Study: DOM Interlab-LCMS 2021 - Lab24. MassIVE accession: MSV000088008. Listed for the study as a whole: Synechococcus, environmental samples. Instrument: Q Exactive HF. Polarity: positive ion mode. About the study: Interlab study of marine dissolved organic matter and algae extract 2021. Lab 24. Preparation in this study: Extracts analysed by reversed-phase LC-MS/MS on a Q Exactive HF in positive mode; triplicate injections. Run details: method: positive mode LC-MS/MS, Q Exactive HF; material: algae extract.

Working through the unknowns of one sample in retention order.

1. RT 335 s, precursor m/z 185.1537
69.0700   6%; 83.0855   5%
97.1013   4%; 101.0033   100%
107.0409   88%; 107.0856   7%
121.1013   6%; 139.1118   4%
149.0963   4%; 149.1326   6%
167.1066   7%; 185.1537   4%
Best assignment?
Likely formula C11H20O2 ([M+H]+, ion C11H21O2+).

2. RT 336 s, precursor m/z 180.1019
55.0547   6% (C4H7+); 87.9576   4%
88.0396   12% (C3H6NO2+ (loss of C7H8)); 89.0598   22%
101.0034   12%; 101.0961   21%
102.0066   8%; 107.0704   26%
108.9981   4%; 120.0809   100% (C8H10N+ (loss of C2H4O2))
121.0654   6% (C8H9O+ (loss of C2H5NO)); 131.0493   4%
144.0658   5%; 145.8807   4%
162.0762   8%; 163.0760   5% (C10H11O2+ (loss of NH3))
163.1331   25%; 180.1021   58% (precursor)
Identity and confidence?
Tentatively Methyl l-phenylalaninate, COC(=O)C(N)Cc1ccccc1 or a related isomer (C10H13NO2, [M+H]+).
Ranked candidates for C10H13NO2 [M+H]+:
- 0.35 Methyl l-phenylalaninate, COC(=O)C(N)Cc1ccccc1
- 0.65 not listed

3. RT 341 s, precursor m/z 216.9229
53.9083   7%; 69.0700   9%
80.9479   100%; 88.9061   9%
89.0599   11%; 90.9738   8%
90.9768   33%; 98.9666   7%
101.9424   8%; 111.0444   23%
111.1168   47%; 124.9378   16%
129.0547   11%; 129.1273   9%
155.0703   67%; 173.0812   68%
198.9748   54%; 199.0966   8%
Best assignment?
Not annotated.

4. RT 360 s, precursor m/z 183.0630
79.0214   6%; 81.0701   10% (C6H9+)
95.0495   6% (C6H7O+ (loss of CH5NaO3)); 95.0856   12%
97.0283   5% (C5H5O2+ (loss of C2H7NaO2)); 98.9844   9%
105.0336   100% (C7H5O+ (loss of H7NaO3)); 109.1013   8%
123.0807   5%; 123.1168   10%
127.0154   6%; 137.0792   10%
137.1325   7%; 147.0810   6%
165.0905   7%; 165.1279   11%
166.0583   10%; 183.0632   15% (precursor)
What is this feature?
Best ion formula, uncertain: C7H12NaO4+.
Ranked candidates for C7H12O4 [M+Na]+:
- 0.08 3,3-Dimethylglutaric acid, CC(C)(CC(=O)O)CC(=O)O
- 0.06 2,2-dimethylglutaric acid, CC(C)(CCC(=O)O)C(=O)O
- 0.86 not listed

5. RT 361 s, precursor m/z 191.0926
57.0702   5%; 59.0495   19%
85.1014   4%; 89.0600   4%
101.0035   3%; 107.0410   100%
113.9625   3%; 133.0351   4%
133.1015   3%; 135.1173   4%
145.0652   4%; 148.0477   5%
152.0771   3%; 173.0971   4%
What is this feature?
Neutral losses: C5H8O4 to 59.0495. Fragments with one fitting formula: 59.0495 C3H7O+, 57.0702 C4H9+.

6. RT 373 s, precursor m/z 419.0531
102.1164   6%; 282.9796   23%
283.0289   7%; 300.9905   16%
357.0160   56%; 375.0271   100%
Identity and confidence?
Candidate ion formulas, none certain: C20H16ClO8+ 0.22.

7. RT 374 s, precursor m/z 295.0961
56.0498   7% (C3H6N+); 74.0237   24% (C2H4NO2+)
75.0265   9%; 101.1186   4%
102.0551   9% (C4H8NO2+); 130.0500   7% (C5H8NO3+)
149.0269   16% (C5H9O3S+); 166.0535   100% (C5H12NO3S+)
168.0657   14% (C8H10NO3+); 213.0877   5% (C9H13N2O4+ (loss of CH6O2S))
214.0718   5% (C9H12NO5+ (loss of CH7NOS)); 214.7964   4%
231.0978   8% (C9H15N2O5+ (loss of CH4OS)); 232.0639   5% (C9H14NO4S+ (loss of CH5NO2))
282.1942   4%; 295.0958   26% (precursor)
Identity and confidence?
[M+H]+ of C10H18N2O6S; best candidate, uncertain: gamma-Glutamyl-methionine sulfoxide, C[S+]([O-])CCC(NC(=O)CCC(N)C(=O)O)C(=O)O. Class: Carboxylic acids and derivatives.
Ranked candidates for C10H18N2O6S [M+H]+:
- 0.54 gamma-Glutamyl-methionine sulfoxide, C[S+]([O-])CCC(NC(=O)CCC(N)C(=O)O)C(=O)O
- 0.04 C[S+]([O-])CCC(NC(=O)C(N)CCC(=O)O)C(=O)O
- 0.42 not listed

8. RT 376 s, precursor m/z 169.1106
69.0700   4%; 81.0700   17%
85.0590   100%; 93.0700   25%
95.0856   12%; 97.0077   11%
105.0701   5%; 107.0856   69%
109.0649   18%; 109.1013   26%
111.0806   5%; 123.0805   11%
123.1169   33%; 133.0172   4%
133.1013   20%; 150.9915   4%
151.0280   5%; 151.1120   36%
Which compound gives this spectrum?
The ion at 85.0590 would be the monomer if this is a proton-bound dimer. Fragments with one fitting formula: 123.1169 C9H15+, 123.0805 C8H11O+, 109.1013 C8H13+, 109.0649 C7H9O+, 107.0856 C8H11+, 95.0856 C7H11+, 93.0700 C7H9+.

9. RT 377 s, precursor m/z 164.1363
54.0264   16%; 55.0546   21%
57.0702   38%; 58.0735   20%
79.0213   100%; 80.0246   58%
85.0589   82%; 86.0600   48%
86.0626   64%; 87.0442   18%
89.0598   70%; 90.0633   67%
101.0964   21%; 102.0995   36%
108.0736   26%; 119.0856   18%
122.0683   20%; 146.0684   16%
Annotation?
Neutral losses: C4H8 to 108.0736.

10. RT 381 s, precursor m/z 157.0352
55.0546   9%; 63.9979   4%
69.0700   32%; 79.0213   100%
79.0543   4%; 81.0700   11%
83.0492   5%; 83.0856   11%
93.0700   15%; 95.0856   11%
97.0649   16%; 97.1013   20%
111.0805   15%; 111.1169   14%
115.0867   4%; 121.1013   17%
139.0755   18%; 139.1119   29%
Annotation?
Best ion formula, uncertain: C4H13O2S2+. Much of the strong signal is not assigned to this ion.

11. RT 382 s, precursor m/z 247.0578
72.0809   16%; 84.0446   7%
98.9843   100% (H4O4P+); 116.9949   6%
118.0864   21%; 130.0500   6%
172.9530   4%; 173.0212   70% (C3H10O6P+ (loss of C3H6O2))
184.0971   9%; 190.9625   4%
228.9785   5%; 230.1025   7%
247.0582   16% (precursor)
Identity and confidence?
[M+H]+ of C6H15O8P; best candidate, uncertain: glycero-3-phospho-(1'-glycerol), O=P(O)(OCC(O)CO)OCC(O)CO.
Ranked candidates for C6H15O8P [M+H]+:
- 0.52 glycero-3-phospho-(1'-glycerol), O=P(O)(OCC(O)CO)OCC(O)CO
- 0.08 bis(1,3-dihydroxypropan-2-yl) hydrogen phosphate, O=P(O)(OC(CO)CO)OC(CO)CO
- 0.05 O=P(O)(OCC(O)CO)OC(CO)CO
- 0.35 not listed

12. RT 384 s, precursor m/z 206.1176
50.8977   1%; 57.9539   1%
87.0442   19% (C4H7O2+); 88.0475   10%
96.1242   1%; 130.9237   1%
150.0271   2%; 171.8121   1%
194.1416   1%; 206.1179   100% (precursor)
What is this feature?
Best ion formula, uncertain: C12H16NO2+.

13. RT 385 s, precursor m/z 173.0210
67.0544   13%; 69.0699   4%
71.0493   5%; 81.0701   5%
85.0647   4%; 89.0596   4%
95.0491   4%; 95.0856   15%
98.9842   100% (H4O4P+ (loss of C3H6O2)); 109.1013   19%
113.0598   8%; 116.9947   7% (H6O5P+ (loss of C3H4O))
117.0911   9%; 127.1118   5%
137.0960   4%; 155.0703   6%
155.1068   8%; 173.0216   4% (precursor)
What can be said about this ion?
Likely formula C3H9O6P ([M+H]+, ion C3H10O6P+).

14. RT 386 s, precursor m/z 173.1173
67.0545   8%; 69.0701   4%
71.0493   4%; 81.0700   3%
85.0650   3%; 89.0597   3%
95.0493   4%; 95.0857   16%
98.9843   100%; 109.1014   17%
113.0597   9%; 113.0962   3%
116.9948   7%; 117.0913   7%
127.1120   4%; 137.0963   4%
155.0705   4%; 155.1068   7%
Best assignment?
Likely formula C9H16O3 ([M+H]+, ion C9H17O3+). Much of the strong signal is not assigned to this ion.

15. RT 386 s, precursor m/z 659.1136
115.0367   38% (C3H8NaO3+); 230.9936   14%
249.0040   11%; 341.0519   100%
355.6666   3%; 517.6887   3%
What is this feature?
Best ion formula, uncertain: C18H36NaO20S2+.

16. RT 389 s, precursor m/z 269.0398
67.9442   5%; 71.0857   6% (C5H11+)
83.0857   6% (C6H11+); 85.1012   9%
95.0859   6%; 97.1012   10%
121.9906   5%; 137.0457   7%
176.9925   62% (C3H7NaO5P+ (loss of C3H8O3)); 189.9764   5%
195.0033   13% (C3H9NaO6P+ (loss of C3H6O2)); 251.0294   5% (C6H13NaO7P+ (loss of H2O))
269.0400   100% (precursor)
What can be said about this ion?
Best ion formula, uncertain: C6H15NaO8P+.
Ranked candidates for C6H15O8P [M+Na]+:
- 0.14 glycero-3-phospho-(1'-glycerol), O=P(O)(OCC(O)CO)OCC(O)CO
- 0.86 not listed

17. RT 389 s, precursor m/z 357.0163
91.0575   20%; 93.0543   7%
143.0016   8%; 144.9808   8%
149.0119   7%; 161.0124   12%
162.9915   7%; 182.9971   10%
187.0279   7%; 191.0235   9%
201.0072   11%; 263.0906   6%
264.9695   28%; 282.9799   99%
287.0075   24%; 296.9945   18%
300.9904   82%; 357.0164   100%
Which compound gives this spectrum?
Neutral losses: C2H4O2 to 296.9945. Fragments with one fitting formula: 93.0543 C3H9O3+.

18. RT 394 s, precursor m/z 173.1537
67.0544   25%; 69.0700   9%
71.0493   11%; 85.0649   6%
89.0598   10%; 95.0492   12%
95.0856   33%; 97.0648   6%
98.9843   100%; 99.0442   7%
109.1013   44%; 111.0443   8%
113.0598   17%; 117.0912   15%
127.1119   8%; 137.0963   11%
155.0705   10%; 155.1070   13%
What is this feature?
Likely formula C10H20O2 ([M+H]+, ion C10H21O2+).

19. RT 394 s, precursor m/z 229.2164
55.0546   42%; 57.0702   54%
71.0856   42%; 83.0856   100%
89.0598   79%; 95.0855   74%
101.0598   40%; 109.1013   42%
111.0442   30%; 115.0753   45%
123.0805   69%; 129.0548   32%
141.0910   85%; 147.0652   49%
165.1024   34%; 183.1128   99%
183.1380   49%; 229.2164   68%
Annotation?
Fragments with one fitting formula: 115.0753 C6H11O2+, 101.0598 C5H9O2+, 89.0598 C4H9O2+, 83.0856 C6H11+, 71.0856 C5H11+, 57.0702 C4H9+, 55.0546 C4H7+. Often a marker: 89.0598 (polyethylene glycol unit); isomers are possible.

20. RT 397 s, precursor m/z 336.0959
57.0339   13% (C3H5O+); 75.0441   21% (C3H7O2+)
81.0335   4%; 93.0547   100% (C3H9O3+)
109.0286   11% (C6H5O2+); 110.0812   7%
127.0392   12% (C6H7O3+); 186.0387   7%
191.0010   44% (C6H7O5S+); 209.0117   19% (C6H9O6S+)
217.8195   11%; 226.0379   5% (C6H12NO6S+)
227.0217   4% (C6H11O7S+); 244.0487   4%
265.0378   14% (C9H13O7S+ (loss of H9NO3)); 304.1721   6%
312.1169   4%; 319.0699   11% (C9H19O10S+ (loss of NH3))
Annotation?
Tentatively O=S(=O)(O)CC1OC(OCC(O)CO)C(O)C(O)C1O or a related isomer (C9H18O10S, [M+NH4]+).
Ranked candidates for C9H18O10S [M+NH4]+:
- 0.66 O=S(=O)(O)CC1OC(OCC(O)CO)C(O)C(O)C1O
- 0.09 O=S(=O)(O)CC1OC(OC(CO)CO)C(O)C(O)C1O
- 0.25 not listed

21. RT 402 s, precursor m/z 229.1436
55.0545   47% (C4H7+); 57.0701   44% (C4H9+)
69.0699   35% (C5H9+); 71.0492   35% (C4H7O+)
71.0856   42% (C5H11+); 83.0856   71% (C6H11+)
89.0598   83% (C4H9O2+); 95.0857   68% (C7H11+)
99.0916   36%; 101.0597   49% (C5H9O2+)
109.1012   49% (C8H13+); 123.0802   51% (C8H11O+)
129.0545   42% (C6H9O3+); 141.0910   100% (C8H13O2+ (loss of C4H8O2))
147.0655   34% (C6H11O4+ (loss of C6H10)); 183.1131   79%
183.1381   43% (C11H19O2+ (loss of CH2O2)); 183.1491   72%
What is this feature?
Likely formula C12H20O4 ([M+H]+, ion C12H21O4+).

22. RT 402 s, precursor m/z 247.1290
72.0809   70% (C4H10N+ valine immonium); 84.0445   27% (C4H6NO+)
98.9843   7%; 118.0863   100% (C5H12NO2+ from *NC(C(=O)O)C(C)C)
130.0501   22% (C5H8NO3+ from *C(=O)CCC(N)C(=O)O); 156.1021   5% (C8H14NO2+ (loss of C2H5NO3))
173.0213   6%; 184.0970   37% (C9H14NO3+ (loss of CH5NO2))
230.1026   30% (C10H16NO5+ (loss of NH3)); 247.1292   54% (precursor)
Which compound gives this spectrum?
[M+H]+ of C10H18N2O5, probably gamma-glutamylvaline, CC(C)C(NC(=O)CCC(N)C(=O)O)C(=O)O.
Ranked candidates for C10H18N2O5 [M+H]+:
- 0.70 gamma-glutamylvaline, CC(C)C(NC(=O)CCC(N)C(=O)O)C(=O)O
- 0.04 2-amino-5-[[(1S)-1-carboxybutyl]amino]-5-oxopentanoic acid, CCCC(NC(=O)CCC(N)C(=O)O)C(=O)O
- 0.26 not listed

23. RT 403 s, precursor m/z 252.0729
59.0495   2% (C3H7O+); 106.0291   2% (C6H4NO+)
136.0621   23% (C5H6N5+); 162.0777   31% (C7H8N5+ (loss of C2H2O4))
164.1436   3%; 174.0921   2%
188.0569   8% (C8H6N5O+ (loss of CH2O2 + H2O)); 192.0521   20% (C7H6N5O2+ (loss of C2H4O2))
195.1242   2%; 196.0970   2%
206.0676   16% (C8H8N5O2+ (loss of CH2O2)); 207.0769   19%
234.0625   17% (C9H8N5O3+ (loss of H2O)); 234.1129   4%
234.1487   2%; 235.0713   4%
235.1567   3%; 252.0732   100% (precursor)
What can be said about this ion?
[M+H]+ of C9H9N5O4; best candidate, uncertain: 2-(9H-purin-6-ylamino)butanedioic acid, O=C(O)CC(Nc1ncnc2[nH]cnc12)C(=O)O.
Ranked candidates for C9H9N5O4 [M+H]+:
- 0.66 2-(9H-purin-6-ylamino)butanedioic acid, O=C(O)CC(Nc1ncnc2[nH]cnc12)C(=O)O
- 0.34 not listed

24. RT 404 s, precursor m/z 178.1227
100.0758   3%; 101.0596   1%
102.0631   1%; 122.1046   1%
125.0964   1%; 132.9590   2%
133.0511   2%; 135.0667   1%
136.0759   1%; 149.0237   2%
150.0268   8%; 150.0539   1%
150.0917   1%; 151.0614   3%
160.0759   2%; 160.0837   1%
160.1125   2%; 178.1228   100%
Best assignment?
Best ion formula, uncertain: C11H16NO+.

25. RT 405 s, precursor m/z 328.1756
75.0441   9% (C3H7O2+); 98.9843   13%
107.0613   3%; 110.0965   7% (C7H12N+)
120.0810   7% (C8H10N+); 135.0291   3%
146.0965   16% (C10H12N+); 164.1071   29% (C10H14NO+)
166.0860   5% (C9H12NO2+); 182.1178   100% (C10H16NO2+)
218.1021   4%; 239.1747   3%
284.1810   3%; 284.1970   13%
310.1282   6%; 328.1733   11% (precursor)
Which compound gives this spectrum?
Likely formula C16H25NO6 ([M+H]+, ion C16H26NO6+).
Ranked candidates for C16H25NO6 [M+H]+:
- 0.10 CC1OC(OCCNCC(O)c2ccccc2)C(O)C(O)C1O (in silico)
- 0.90 not listed
